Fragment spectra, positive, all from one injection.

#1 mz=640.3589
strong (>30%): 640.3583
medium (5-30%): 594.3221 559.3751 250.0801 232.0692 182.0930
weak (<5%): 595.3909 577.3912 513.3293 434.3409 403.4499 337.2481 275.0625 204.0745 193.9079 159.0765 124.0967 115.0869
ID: Fragments with one fitting formula: 159.0765 C6H11N2O3+, 115.0869 C5H11N2O+. Formula: undetermined. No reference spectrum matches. RT = 236 s

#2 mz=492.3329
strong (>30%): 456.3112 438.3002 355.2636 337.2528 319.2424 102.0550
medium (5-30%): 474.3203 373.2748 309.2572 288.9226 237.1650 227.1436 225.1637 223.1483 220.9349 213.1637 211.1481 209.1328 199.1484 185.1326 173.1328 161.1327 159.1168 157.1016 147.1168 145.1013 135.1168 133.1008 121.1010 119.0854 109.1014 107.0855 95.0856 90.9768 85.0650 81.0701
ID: Ion C28H46NO6+, likely [M+H]+ of C28H45NO6; structure open. Class: Steroids and steroid derivatives. RT = 232 s.
Annotated peaks: 474.3203 C28H44NO5+ loss of H2O | 456.3112 C28H42NO4+ loss of 2 H2O | 438.3002 C28H40NO3+ loss of 3 H2O | 373.2748 C24H37O3+ | 355.2636 C24H35O2+ | 309.2572 C23H33+ | 237.1650 C18H21+ | 227.1436 C16H19O+ | 225.1637 C17H21+ | 223.1483 C17H19+ | 213.1637 C16H21+ | 211.1481 C16H19+ | 209.1328 C16H17+ | 199.1484 C15H19+ | 185.1326 C14H17+ | 173.1328 C13H17+ | 161.1327 C12H17+ | 159.1168 C12H15+ | 157.1016 C12H13+ | 147.1168 C11H15+ | 145.1013 C11H13+ | 135.1168 C10H15+ | 133.1008 C10H13+ | 121.1010 C9H13+ | 119.0854 C9H11+ | 109.1014 C8H13+ | 107.0855 C8H11+ | 102.0550 C4H8NO2+ | 95.0856 C7H11+ | 85.0650 C5H9O+ | 81.0701 C6H9+
Ranked candidates: Thr-bMCA, CC(O)C(NC(=O)CCC(C)C1CCC2C3C(O)C(O)C4CC(O)CCC4(C)C3CCC12C)C(=O)O as [M+H-H2O]+ (in silico), p=12% | 7-oxothreoninolithocholic acid, CC(O)C(NC(=O)CCC(C)C1CCC2C3C(=O)CC4CC(O)CCC4(C)C3CCC12C)C(=O)O as [M+H]+, p=4% | CC(CCC(=O)NC(CCO)C(=O)O)C1CCC2C3C(=O)CC4CC(O)CCC4(C)C3CCC12C as [M+H]+ (in silico), p=3% | something else, p=81%

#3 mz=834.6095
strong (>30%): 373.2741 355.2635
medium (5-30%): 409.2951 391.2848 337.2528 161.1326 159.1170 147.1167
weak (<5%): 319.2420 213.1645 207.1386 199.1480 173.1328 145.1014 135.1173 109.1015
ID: Ion formula probably C48H84NO10+. RT = 256 s.
Annotated peaks: 409.2951 C24H41O5+ | 391.2848 C24H39O4+ | 373.2741 C24H37O3+ | 355.2635 C24H35O2+ | 337.2528 C24H33O+ | 319.2420 C24H31+ | 161.1326 C12H17+ | 159.1170 C12H15+ | 147.1167 C11H15+

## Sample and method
Acquired on: Q Exactive
Run type: standard
Method: Q Exactive, positive mode LC-MS/MS
Material: synthetic conjugated bile acid mixture (bile acids CA, CDCA, DCA, HDCA, UDCA, aMCA, bMCA, gMCA with amino acids)
Title: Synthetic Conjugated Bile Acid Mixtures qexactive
Keywords: bile acids, synthesis, standards
